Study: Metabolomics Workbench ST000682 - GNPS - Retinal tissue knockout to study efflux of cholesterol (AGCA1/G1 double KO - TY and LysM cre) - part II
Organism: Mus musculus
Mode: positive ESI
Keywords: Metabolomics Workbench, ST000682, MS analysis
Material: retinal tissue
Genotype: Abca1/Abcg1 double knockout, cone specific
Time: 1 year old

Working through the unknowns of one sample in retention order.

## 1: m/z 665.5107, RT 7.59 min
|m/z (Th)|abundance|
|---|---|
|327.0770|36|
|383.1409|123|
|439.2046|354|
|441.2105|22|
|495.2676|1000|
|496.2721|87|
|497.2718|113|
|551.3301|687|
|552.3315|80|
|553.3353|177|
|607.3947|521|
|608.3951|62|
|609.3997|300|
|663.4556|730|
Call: Ion formula C41H70NaO5+; adduct and structure open. Another ion of the same compound would help confirm this. Some main peaks are unassigned, so the spectrum may be mixed.

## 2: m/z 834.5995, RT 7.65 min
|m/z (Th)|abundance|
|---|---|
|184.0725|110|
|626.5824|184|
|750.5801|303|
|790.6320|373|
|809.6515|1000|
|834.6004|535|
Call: Best ion formula, uncertain: C48H85NO8P+. Some main peaks are unassigned, so the spectrum may be mixed.

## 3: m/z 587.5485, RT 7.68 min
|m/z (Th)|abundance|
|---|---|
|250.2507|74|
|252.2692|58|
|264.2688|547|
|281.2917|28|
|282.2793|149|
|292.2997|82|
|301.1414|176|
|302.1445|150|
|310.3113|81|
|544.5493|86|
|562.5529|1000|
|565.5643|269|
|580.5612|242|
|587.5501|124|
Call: Best ion formula, uncertain: C36H72N2NaO2+. Another ion of the same compound would help confirm this. Some main peaks are unassigned, so the spectrum may be mixed.

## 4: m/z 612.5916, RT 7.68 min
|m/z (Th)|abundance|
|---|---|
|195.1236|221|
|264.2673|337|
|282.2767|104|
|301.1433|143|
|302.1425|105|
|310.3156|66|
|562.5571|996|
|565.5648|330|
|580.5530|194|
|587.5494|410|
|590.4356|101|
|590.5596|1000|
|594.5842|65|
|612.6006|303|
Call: Best ion formula, uncertain: C38H78NO4+. Some main peaks are unassigned, so the spectrum may be mixed.

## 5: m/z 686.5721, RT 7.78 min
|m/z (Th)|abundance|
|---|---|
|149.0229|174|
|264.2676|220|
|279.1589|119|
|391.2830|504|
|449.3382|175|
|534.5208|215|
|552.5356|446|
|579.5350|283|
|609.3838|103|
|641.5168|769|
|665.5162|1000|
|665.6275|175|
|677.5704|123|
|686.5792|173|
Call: Best ion formula, uncertain: C43H76NO5+. Likely class: Glycerolipids. A better scan would help confirm this.
Peaks:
149.0229: C8H5O3+
264.2676: C18H34N+
279.1589: C16H23O4+
391.2830: C24H39O4+
552.5356: C35H70NO3+
579.5350: C37H71O4+
641.5168: C41H69O5+ (C2H7N lost)
686.5792: C43H76NO5+ (precursor)

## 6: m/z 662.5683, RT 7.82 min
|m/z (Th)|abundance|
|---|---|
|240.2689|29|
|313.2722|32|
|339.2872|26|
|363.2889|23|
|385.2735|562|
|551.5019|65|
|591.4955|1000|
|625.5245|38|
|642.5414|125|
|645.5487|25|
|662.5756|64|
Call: Best ion formula, uncertain: C41H76NO5+.
Peaks:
551.5019: C35H67O4+
591.4955: C37H67O5+ (C4H9N lost)
662.5756: C41H76NO5+ (precursor)

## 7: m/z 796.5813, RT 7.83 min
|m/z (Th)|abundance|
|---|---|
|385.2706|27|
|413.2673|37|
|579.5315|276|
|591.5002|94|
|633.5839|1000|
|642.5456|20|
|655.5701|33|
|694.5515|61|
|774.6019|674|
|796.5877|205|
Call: Ion C43H84NNaO8P+, likely [M+Na]+ of C43H84NO8P; structure open. Likely class: Glycerophospholipids.
Peaks:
591.5002: C37H67O5+
633.5839: C41H77O4+
796.5877: C43H84NNaO8P+ (precursor)

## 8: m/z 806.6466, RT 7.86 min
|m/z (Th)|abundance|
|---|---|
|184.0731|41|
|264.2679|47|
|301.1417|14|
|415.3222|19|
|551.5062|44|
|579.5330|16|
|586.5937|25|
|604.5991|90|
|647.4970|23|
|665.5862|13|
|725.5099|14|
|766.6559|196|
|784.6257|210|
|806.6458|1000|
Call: Ion formula C46H89NNaO8+; adduct and structure open. Another ion of the same compound would help confirm this.
Peaks:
264.2679: C18H34N+
415.3222: C27H43O3+
551.5062: C35H67O4+
586.5937: C40H76NO+
806.6458: C46H89NNaO8+ (precursor)

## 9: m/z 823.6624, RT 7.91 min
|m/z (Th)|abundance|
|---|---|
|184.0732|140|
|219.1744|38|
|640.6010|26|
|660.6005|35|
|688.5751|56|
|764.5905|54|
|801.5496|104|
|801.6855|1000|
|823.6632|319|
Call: Best ion formula, uncertain: C46H93N2NaO6P+. Some main peaks are unassigned, so the spectrum may be mixed.

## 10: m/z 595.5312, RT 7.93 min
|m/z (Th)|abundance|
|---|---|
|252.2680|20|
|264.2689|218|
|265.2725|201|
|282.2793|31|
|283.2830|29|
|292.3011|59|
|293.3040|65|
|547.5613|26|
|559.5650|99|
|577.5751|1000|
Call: Best ion formula, uncertain: C37H71O5+. Some main peaks are unassigned, so the spectrum may be mixed.

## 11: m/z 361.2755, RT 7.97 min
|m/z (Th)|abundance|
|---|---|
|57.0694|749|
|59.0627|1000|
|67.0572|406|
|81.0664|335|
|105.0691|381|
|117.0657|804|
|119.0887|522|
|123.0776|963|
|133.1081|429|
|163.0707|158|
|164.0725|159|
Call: Low-mass fragments fit 117.0657 C4H9N2O2+, 105.0691 C8H9+, 57.0694 C4H9+.

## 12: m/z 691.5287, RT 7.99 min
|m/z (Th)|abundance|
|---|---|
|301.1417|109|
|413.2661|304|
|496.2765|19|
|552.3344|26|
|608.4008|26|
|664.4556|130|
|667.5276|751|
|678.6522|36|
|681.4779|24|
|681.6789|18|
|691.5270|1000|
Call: Ion formula C43H72NaO5+; adduct and structure open. Another ion of the same compound would help confirm this.

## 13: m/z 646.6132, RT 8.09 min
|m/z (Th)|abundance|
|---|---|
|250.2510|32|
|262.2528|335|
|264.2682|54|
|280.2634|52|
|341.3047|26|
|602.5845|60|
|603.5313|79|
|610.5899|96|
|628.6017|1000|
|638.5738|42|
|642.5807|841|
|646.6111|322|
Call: Tentatively the lipid Cer 42:3;O2 (C42H79NO3, [M+H]+).
Peaks:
262.2528: C18H32N+
264.2682: C18H34N+
280.2634: C18H34NO+
602.5845: C40H76NO2+ (C2H4O lost)
610.5899: C42H76NO+ (2 H2O lost)
628.6017: C42H78NO2+ (H2O lost)
646.6111: C42H80NO3+ (precursor)

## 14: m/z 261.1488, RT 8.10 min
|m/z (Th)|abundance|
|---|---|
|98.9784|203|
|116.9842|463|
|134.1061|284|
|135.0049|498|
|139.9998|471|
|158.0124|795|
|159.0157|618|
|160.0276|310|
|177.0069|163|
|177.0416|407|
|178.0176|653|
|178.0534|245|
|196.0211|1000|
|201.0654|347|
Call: Ion formula C16H21O3+; adduct and structure open. Another ion of the same compound would help confirm this. Some main peaks are unassigned, so the spectrum may be mixed.

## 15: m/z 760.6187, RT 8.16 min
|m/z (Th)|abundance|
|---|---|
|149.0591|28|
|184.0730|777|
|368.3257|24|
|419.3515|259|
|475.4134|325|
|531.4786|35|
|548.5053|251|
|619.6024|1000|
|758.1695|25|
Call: Best ion formula, uncertain: C43H87NO7P+. Likely class: Glycerophospholipids. A better scan would help confirm this.
Peaks:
184.0730: C5H15NO4P+
548.5053: C35H66NO3+
619.6024: C41H79O3+

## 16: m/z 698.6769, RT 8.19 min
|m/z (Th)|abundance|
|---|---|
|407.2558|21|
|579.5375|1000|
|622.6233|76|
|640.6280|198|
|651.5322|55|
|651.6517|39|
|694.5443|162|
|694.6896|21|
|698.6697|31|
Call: Likely inorganic or metal-containing ion.

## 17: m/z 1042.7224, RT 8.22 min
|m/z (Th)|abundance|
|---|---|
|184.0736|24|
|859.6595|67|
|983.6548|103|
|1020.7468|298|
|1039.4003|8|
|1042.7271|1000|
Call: Ion formula C62H102NNaO8P+; adduct and structure open.

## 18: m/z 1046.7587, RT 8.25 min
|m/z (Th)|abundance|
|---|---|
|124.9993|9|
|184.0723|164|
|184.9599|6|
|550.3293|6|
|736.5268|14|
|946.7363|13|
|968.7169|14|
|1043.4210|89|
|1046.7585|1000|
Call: Ion C64H105NO8P+, likely [M+H]+ of C64H104NO8P; structure open.
Peaks:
124.9993: C2H6O4P+
184.0723: C5H15NO4P+
946.7363: C60H101NO5P+
1046.7585: C64H105NO8P+ (precursor)

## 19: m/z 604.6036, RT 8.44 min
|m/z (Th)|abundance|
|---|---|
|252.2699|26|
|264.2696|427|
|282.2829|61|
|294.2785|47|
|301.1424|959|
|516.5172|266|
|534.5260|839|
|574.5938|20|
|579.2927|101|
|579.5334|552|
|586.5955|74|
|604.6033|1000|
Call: Best ion formula, uncertain: C40H78NO2+.

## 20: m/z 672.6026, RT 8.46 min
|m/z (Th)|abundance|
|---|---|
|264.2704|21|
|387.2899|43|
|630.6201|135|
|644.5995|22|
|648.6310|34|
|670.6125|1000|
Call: Likely inorganic or metal-containing ion.

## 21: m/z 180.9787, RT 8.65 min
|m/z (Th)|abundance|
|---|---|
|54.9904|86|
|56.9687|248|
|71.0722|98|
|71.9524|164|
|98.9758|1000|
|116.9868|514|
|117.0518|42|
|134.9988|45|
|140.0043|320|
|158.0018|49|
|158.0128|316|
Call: Probably not a sample metabolite as such: calcium adduct ion, CaC4H6O4Na+.

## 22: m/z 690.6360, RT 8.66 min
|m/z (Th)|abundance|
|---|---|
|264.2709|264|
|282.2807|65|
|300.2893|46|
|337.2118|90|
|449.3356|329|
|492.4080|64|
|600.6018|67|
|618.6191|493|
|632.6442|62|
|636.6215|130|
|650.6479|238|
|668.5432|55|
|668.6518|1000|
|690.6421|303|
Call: Best ion formula, uncertain: C42H85NNaO4+. Another ion of the same compound would help confirm this.

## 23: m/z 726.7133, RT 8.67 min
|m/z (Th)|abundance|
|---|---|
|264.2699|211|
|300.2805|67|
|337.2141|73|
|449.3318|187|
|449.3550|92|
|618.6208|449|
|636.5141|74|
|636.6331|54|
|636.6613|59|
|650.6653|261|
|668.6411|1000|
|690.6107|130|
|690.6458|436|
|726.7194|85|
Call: Best ion formula, uncertain: C49H92NO2+.

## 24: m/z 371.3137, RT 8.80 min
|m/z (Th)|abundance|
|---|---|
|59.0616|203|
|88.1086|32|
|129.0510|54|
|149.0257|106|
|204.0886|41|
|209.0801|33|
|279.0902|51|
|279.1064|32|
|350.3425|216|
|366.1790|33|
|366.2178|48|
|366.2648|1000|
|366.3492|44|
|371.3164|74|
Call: Best ion formula, uncertain: C22H43O4+. Some main peaks are unassigned, so the spectrum may be mixed.

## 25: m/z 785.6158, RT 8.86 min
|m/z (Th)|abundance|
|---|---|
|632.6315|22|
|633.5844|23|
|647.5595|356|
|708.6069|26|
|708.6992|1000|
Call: Best ion formula, uncertain: C44H86N2O7P+. A better scan would help confirm this. Some main peaks are unassigned, so the spectrum may be mixed.

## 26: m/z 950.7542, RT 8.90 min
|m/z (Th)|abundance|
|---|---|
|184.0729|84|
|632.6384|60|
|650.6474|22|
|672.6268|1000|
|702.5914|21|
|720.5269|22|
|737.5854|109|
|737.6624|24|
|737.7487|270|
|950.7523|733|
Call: Tentatively the lipid PC 48:4 (C56H104NO8P, [M+H]+).
Peaks:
184.0729: C5H15NO4P+
672.6268: C44H82NO3+
737.5854: C44H82O6P+
950.7523: C56H105NO8P+ (precursor)

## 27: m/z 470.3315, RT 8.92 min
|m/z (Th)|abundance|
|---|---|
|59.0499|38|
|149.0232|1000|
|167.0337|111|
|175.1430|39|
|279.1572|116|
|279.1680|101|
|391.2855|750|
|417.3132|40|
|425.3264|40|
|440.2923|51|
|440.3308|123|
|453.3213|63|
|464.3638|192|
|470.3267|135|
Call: Ranked ion formulas (unconfirmed): C26H48NO4S+ 0.11.

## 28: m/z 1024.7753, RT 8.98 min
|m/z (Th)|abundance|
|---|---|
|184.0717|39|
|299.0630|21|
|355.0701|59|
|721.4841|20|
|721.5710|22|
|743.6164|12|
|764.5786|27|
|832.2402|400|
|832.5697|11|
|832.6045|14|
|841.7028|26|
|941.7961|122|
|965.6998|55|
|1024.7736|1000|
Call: Best ion formula, uncertain: C60H108NNaO8P+. Another ion of the same compound would help confirm this.

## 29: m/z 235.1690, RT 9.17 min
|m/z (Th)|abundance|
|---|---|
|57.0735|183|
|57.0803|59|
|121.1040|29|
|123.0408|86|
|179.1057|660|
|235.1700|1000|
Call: Ion C15H23O2+, likely [M+H]+ of C15H22O2; structure open. A better scan would help confirm this.
Structure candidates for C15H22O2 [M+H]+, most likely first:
3,5-Ditert-butyl-4-hydroxybenzaldehyde, CC(C)(C)c1cc(C=O)cc(C(C)(C)C)c1O 0.46
3,5-Di-tert-butylsalicylaldehyde, CC(C)(C)c1cc(C=O)c(O)c(C(C)(C)C)c1 0.16
3,5-Di-tert-butylbenzoic acid, CC(C)(C)c1cc(C(=O)O)cc(C(C)(C)C)c1 0.03
not listed 0.35
Peaks:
179.1057: C11H15O2+ (C4H8 lost)
235.1700: C15H23O2+ (precursor)
